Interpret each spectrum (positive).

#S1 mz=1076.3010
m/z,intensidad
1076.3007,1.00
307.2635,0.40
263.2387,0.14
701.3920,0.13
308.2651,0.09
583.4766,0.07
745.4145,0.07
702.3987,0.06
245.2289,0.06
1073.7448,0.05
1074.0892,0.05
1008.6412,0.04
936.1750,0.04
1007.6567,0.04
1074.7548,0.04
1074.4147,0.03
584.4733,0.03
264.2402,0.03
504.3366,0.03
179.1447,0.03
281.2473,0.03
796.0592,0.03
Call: No confident match or formula. Elutes at 12.9 min.

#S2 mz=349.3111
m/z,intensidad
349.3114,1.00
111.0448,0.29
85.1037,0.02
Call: Tentative composition C23H41O2+. Estimated probability 0.86. Elutes at 9.6 min.
Candidates for C23H40O2 [M+H]+, with the chance of each: 4-heptadecoxyphenol, CCCCCCCCCCCCCCCCCOc1ccc(O)cc1 9% | 2-decoxy-4-heptylphenol, CCCCCCCCCCOc1cc(CCCCCCC)ccc1O 3% | something else 88%
Annotated peaks: 349.3114 C23H41O2+ precursor | 111.0448 C6H7O2+

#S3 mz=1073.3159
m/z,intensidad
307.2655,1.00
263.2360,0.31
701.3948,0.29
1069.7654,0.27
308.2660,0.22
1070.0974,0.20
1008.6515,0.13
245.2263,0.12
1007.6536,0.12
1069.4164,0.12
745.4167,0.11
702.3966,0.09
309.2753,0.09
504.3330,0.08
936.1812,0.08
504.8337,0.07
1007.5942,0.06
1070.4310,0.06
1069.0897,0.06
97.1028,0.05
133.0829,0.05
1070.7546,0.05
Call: Tentative composition C50H57O26+. Elutes at 11.6 min.

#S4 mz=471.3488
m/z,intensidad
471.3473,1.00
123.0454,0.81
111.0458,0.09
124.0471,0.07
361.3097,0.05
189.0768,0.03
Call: Likely formula C30H46O4 ([M+H]+, ion C30H47O4+). Likely class: Phenols. Estimated probability 0.81. Elutes at 8.4 min.
Candidates for C30H46O4 [M+H]+, with the chance of each: 5-[18-(3,5-dihydroxyphenyl)octadecyl]benzene-1,3-diol, Oc1cc(O)cc(CCCCCCCCCCCCCCCCCCc2cc(O)cc(O)c2)c1 (in silico) 14% | something else 86%
Annotated peaks: 471.3473 C30H47O4+ precursor | 361.3097 C24H41O2+ | 123.0454 C7H7O2+

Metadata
Source given for the study: food metagenome
Mass spectrometer: maXis
Run details: method: C18 reverse phase, positive ESI, maXis Impact HD; material: food; extract: ethanol-water
Title: GFOP - Food - Plate1-26;28
MassIVE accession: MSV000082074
